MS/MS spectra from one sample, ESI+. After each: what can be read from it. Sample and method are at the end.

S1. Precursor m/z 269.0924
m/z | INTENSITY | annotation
83.0854 | 3 | 
109.0970 | 3 | 
135.0795 | 3 | 
139.0046 | 3 | 
178.0672 | 5 | 
179.0702 | 4 | 
180.0795 | 100 | C13H10N+ loss of C2H3NO3
181.0611 | 3 | 
181.0874 | 11 | C13H11N+•
182.0922 | 4 | 
191.0710 | 4 | 
195.8956 | 3 | 
196.0759 | 10 | C13H10NO+ loss of C2H3NO2
197.0747 | 3 | 
208.0726 | 25 | 
209.0758 | 9 | 
210.0936 | 13 | 
226.1051 | 3 | 
250.1917 | 3 | 
251.0793 | 57 | 
252.0822 | 17 | 
269.0943 | 9 | C15H13N2O3+ (precursor)
Annotation?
Likely formula C15H12N2O3 ([M+H]+, ion C15H13N2O3+). This scan alone may not settle the call. (p = 0.72). Eluted at 178 s.

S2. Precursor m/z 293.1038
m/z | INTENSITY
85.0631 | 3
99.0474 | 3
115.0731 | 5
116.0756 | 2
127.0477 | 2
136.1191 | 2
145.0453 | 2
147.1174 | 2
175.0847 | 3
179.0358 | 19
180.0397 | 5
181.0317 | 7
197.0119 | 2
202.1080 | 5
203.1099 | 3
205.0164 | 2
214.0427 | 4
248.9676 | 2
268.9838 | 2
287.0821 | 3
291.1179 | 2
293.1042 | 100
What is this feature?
Tentative composition C15H18ClN2O2+. This scan alone may not settle the call. Eluted at 173 s.

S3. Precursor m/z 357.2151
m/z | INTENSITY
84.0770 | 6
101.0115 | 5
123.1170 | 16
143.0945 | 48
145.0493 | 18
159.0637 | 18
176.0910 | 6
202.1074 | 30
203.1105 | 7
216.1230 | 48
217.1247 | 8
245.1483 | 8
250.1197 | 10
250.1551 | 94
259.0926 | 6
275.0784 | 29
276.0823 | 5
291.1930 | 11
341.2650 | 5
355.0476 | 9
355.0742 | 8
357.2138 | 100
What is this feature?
By mass alone: 145.0493 C6H9O4+, 123.1170 C9H15+. Eluted at 168 s.

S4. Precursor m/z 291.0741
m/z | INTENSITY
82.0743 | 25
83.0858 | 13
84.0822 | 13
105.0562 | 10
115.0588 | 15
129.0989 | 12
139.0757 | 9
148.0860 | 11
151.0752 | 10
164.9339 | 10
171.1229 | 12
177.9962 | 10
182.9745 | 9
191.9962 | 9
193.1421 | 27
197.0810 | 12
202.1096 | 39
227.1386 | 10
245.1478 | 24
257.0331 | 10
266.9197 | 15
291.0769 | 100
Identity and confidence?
By mass alone: 148.0860 C8H10N3+, 139.0757 C8H11O2+, 83.0858 C6H11+. Eluted at 179 s.

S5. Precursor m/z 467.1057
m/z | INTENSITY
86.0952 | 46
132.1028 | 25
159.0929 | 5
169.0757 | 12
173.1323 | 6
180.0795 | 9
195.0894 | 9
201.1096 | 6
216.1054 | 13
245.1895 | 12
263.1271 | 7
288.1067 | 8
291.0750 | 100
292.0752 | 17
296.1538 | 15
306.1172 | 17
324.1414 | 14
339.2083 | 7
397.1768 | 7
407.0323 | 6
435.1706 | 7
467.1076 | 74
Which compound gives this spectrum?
Tentative composition C21H20N2NaO9+. This ion alone may not settle the call. Eluted at 167 s.

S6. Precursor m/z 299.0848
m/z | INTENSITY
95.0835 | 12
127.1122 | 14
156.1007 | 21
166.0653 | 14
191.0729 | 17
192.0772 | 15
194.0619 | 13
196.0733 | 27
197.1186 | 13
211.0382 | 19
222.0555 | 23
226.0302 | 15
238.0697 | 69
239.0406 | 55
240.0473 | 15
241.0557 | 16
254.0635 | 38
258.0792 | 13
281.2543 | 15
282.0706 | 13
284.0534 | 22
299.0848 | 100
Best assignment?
Ion formula C16H15N2O2S+; adduct and structure open. This scan alone may not settle the call. Eluted at 179 s.

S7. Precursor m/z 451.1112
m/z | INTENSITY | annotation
82.0247 | 3 | 
86.0977 | 4 | 
134.9739 | 3 | 
137.9891 | 3 | 
159.1012 | 3 | 
180.0822 | 3 | 
210.0879 | 6 | C12H13NNaO+
223.0690 | 4 | C8H12N2NaO4+
232.0832 | 3 | C12H12N2O3+•
242.0296 | 8 | C9H8NO7+
245.0092 | 3 | 
275.0791 | 7 | C15H12N2NaO2+
276.0797 | 4 | 
317.0901 | 20 | 
318.0923 | 4 | 
347.1048 | 3 | 
348.1089 | 4 | 
351.0256 | 4 | 
368.8629 | 3 | 
386.2763 | 3 | 
405.1192 | 6 | 
451.1115 | 100 | C21H20N2NaO8+ (precursor)
Which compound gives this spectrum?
Likely formula C21H20N2O8 ([M+Na]+, ion C21H20N2NaO8+). Likely class: Benzazepines. This ion alone may not settle the call. (p = 0.89). Eluted at 165 s.

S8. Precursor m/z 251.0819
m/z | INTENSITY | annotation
105.0972 | 5 | 
108.0807 | 9 | 
116.0720 | 11 | 
120.9964 | 5 | 
128.9488 | 4 | 
139.1497 | 5 | 
152.0550 | 5 | 
165.0218 | 4 | 
177.1065 | 9 | 
179.0712 | 18 | 
180.0803 | 100 | C13H10N+ loss of C2HNO2
181.0870 | 4 | 
207.0881 | 4 | 
208.0757 | 40 | C14H10NO+ loss of HNCO
210.8971 | 5 | 
230.0253 | 4 | 
233.0827 | 6 | 
234.1139 | 11 | 
235.1285 | 4 | 
239.0382 | 5 | 
247.0635 | 5 | 
251.0825 | 98 | C15H11N2O2+ (precursor)
What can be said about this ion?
Likely formula C15H10N2O2 ([M+H]+, ion C15H11N2O2+). (p = 0.82). Eluted at 176 s.
Chance of each structure for C15H10N2O2 [M+H]+: 4,4'-Diphenylmethane diisocyanate, O=C=Nc1ccc(Cc2ccc(N=C=O)cc2)cc1, p=26%; 1-isocyanato-2-[(2-isocyanatophenyl)methyl]benzene, O=C=Nc1ccccc1Cc1ccccc1N=C=O, p=9%; O=C1NC2c3ccccc3C(=O)N2c2ccccc21, p=4%; not listed, p=61%

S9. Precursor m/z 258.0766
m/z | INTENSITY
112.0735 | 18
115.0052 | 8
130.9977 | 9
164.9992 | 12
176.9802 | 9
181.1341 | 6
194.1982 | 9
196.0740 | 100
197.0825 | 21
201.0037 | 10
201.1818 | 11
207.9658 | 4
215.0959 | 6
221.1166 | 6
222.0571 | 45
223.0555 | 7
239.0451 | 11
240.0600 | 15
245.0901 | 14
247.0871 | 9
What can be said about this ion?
Ion formula C14H12NO4+; adduct and structure open. This scan alone may not settle the call. Eluted at 178 s.

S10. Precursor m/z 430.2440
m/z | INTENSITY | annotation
99.0421 | 2 | 
115.0385 | 7 | C5H7O3+
123.1169 | 10 | C9H15+
159.0642 | 15 | C7H11O4+
176.0927 | 4 | 
180.0800 | 15 | C13H10N+
182.0969 | 3 | C13H12N+
210.0908 | 13 | C14H12NO+
216.1232 | 60 | C10H18NO4+
217.1269 | 8 | 
236.0311 | 2 | 
236.0752 | 4 | C8H14NO7+
237.1001 | 4 | 
242.1369 | 3 | 
253.0991 | 16 | 
254.0686 | 4 | 
296.1092 | 3 | 
299.1455 | 4 | 
319.1079 | 2 | 
343.0656 | 2 | 
372.6859 | 2 | 
430.2442 | 100 | C21H36NO8+ (precursor)
Best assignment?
Likely COC(=O)CCC(=O)OCCN1C(C)(C)CC(OC(=O)CCC(=O)OC)CC1(C)C (C21H35NO8, [M+H]+). This scan alone may not settle the call. (p = 0.73). Eluted at 163 s.
Chance of each structure for C21H35NO8 [M+H]+: COC(=O)CCC(=O)OCCN1C(C)(C)CC(OC(=O)CCC(=O)OC)CC1(C)C, p=73%; not listed, p=27%

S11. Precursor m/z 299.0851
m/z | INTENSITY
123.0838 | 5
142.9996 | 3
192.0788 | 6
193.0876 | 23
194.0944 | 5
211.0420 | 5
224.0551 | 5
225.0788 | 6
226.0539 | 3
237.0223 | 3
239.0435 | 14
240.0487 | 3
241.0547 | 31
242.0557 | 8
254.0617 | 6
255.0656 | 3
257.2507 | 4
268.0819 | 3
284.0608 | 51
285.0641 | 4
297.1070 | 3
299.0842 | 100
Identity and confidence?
Candidate ion formulas, none certain: C16H15N2O2S+ (score 0.43, explains 37%). Eluted at 174 s.

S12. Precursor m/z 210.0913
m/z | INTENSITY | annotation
80.9917 | 1 | 
83.0499 | 2 | C5H7O+
108.9889 | 1 | 
126.9981 | 4 | 
127.9762 | 2 | 
129.0025 | 1 | 
153.0903 | 1 | 
159.1092 | 1 | 
165.0687 | 1 | 
167.0336 | 1 | 
167.0742 | 7 | 
177.0669 | 1 | 
178.0667 | 2 | 
180.0803 | 37 | C13H10N+ loss of CH2O
181.0833 | 10 | 
182.0974 | 17 | 
183.1031 | 2 | 
192.0845 | 2 | 
193.0850 | 2 | 
194.0779 | 2 | 
196.0788 | 1 | 
210.0918 | 100 | C14H12NO+ (precursor)
Which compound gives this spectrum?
Tentative composition C14H12NO+. Possibly formed in the source. (p = 0.87). Eluted at 161 s.

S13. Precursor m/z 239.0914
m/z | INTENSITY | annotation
119.0873 | 8 | 
133.0676 | 5 | 
147.0780 | 5 | 
151.0369 | 3 | 
152.0539 | 2 | 
165.0554 | 11 | 
165.0966 | 3 | 
173.0414 | 4 | 
175.0743 | 5 | C11H11O2+ loss of CH2O2 + H2O
178.0594 | 3 | 
179.0705 | 58 | C10H11O3+ loss of C2H4O2
179.1446 | 2 | 
180.0723 | 8 | 
181.0844 | 5 | 
182.0829 | 3 | 
193.0856 | 67 | C11H13O3+ loss of CH2O2
194.0593 | 2 | 
194.0898 | 7 | 
209.0548 | 3 | 
221.0797 | 20 | C12H13O4+ loss of H2O
222.0922 | 2 | 
239.0916 | 100 | C12H15O5+ (precursor)
Which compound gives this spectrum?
Likely formula C12H14O5 ([M+H]+, ion C12H15O5+). This scan alone may not settle the call. (p = 0.91). Eluted at 159 s.
Chance of each structure for C12H14O5 [M+H]+: 3-carboxy-4-methyl-5-propylene-2-furanpropanoic acid, CC=Cc1oc(CCC(=O)O)c(C(=O)O)c1C, p=32%; 3,4-dimethyl-5-carboxyethyl-2-furanacrylic acid, Cc1c(C=CC(=O)O)oc(CCC(=O)O)c1C, p=13%; CC1=CC(=O)C(CC(=O)O)(CC(=O)O)C(C)=C1, p=3%; CC1=CC=C(C)C(CC(=O)O)(CC(=O)O)C1=O, p=3%; not listed, p=49%

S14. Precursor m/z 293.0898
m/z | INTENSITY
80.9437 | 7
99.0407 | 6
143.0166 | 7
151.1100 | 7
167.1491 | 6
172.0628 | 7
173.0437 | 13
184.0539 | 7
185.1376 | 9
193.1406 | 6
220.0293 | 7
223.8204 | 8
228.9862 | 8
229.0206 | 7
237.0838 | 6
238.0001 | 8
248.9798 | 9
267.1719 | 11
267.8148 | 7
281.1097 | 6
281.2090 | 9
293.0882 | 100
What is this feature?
Ion formula C15H14N2NaO3+; adduct and structure open. This ion alone may not settle the call. Eluted at 163 s.

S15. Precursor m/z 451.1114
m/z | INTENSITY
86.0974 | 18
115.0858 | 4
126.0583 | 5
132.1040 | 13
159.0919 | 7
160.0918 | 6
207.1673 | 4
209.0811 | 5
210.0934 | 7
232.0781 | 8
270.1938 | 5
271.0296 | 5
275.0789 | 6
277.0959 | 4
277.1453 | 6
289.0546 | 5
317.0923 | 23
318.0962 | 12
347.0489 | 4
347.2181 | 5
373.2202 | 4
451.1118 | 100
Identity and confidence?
Ion formula C21H20N2NaO8+; adduct and structure open. This ion alone may not settle the call. Eluted at 164 s.

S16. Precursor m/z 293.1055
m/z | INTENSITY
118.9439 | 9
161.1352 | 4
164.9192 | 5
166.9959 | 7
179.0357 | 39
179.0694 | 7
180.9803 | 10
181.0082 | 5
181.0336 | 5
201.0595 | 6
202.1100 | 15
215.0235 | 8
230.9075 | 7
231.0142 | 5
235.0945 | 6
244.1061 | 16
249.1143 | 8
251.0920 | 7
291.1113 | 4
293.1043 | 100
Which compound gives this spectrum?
Tentative composition C15H18ClN2O2+. This scan alone may not settle the call. Eluted at 175 s.

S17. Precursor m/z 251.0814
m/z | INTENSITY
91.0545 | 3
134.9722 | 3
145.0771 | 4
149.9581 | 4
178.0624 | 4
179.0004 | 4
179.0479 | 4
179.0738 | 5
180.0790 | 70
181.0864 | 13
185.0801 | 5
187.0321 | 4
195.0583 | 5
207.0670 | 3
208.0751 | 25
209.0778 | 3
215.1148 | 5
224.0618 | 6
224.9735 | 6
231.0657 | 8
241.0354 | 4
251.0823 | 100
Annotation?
Tentative composition C15H11N2O2+. Eluted at 178 s.

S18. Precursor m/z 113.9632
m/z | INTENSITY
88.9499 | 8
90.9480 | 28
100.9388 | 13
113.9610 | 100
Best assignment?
Reads as inorganic or metal-containing ion. This scan alone may not settle the call. (p = 0.78). Eluted at 182 s.

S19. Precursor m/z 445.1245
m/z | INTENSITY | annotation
178.0663 | 5 | 
180.0800 | 100 | C13H10N+
181.0847 | 8 | 
208.0443 | 4 | 
208.0753 | 84 | C14H10NO+
209.0777 | 5 | 
210.0915 | 5 | C14H12NO+
223.0887 | 13 | 
224.0677 | 4 | 
226.0861 | 11 | C14H12NO2+
234.0588 | 3 | 
235.1739 | 3 | 
250.3082 | 3 | 
251.0789 | 12 | C12H13NO5+•
251.1554 | 3 | 
256.1004 | 4 | 
269.0924 | 99 | C15H13N2O3+
270.0962 | 16 | 
271.1031 | 5 | 
289.9785 | 3 | 
327.2296 | 3 | 
445.1232 | 14 | C21H21N2O9+ (precursor)
What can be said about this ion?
Likely formula C21H20N2O9 ([M+H]+, ion C21H21N2O9+). (p = 0.73). Eluted at 169 s.

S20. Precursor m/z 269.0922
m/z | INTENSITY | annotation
85.0643 | 7 | 
109.0265 | 7 | 
113.1320 | 7 | 
116.0039 | 10 | 
136.9856 | 9 | 
144.9612 | 9 | 
152.0543 | 8 | 
168.9489 | 7 | 
179.1054 | 8 | 
180.0809 | 100 | C13H10N+ loss of C2H3NO3
191.0930 | 7 | 
208.0783 | 24 | 
209.0798 | 9 | 
210.0898 | 35 | 
223.0859 | 10 | C14H11N2O+ loss of CH2O2
226.0860 | 53 | C14H12NO2+ loss of HNCO
236.0667 | 7 | 
242.0812 | 10 | C14H12NO3+ loss of HCN
253.0905 | 13 | 
254.0901 | 11 | 
264.0952 | 7 | 
269.0946 | 26 | C15H13N2O3+ (precursor)
What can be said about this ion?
Likely formula C15H12N2O3 ([M+H]+, ion C15H13N2O3+). (p = 0.78). Eluted at 167 s.

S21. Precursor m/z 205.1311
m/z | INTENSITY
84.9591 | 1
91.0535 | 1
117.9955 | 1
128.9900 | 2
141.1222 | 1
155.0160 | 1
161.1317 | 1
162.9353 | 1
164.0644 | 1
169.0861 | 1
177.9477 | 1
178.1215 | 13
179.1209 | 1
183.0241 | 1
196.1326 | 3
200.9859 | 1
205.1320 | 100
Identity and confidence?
Ion formula C10H18N2NaO+; adduct and structure open. This scan alone may not settle the call. Eluted at 184 s.

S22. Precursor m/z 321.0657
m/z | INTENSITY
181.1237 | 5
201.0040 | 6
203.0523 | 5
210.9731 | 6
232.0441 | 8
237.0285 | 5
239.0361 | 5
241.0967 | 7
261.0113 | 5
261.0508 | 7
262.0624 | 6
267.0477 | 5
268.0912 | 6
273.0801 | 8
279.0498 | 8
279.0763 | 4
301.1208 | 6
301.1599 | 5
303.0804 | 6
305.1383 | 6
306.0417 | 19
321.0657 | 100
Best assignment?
Ion formula C16H14N2NaO2S+; adduct and structure open. This ion alone may not settle the call. Eluted at 173 s.

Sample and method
Organism or sample type: Homo sapiens
Acquired on: maXis 4G
Preparation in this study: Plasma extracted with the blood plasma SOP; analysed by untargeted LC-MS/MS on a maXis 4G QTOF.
Clinical group: liver cirrhosis
Material: blood plasma
Study: Nobel twin study blood plasma
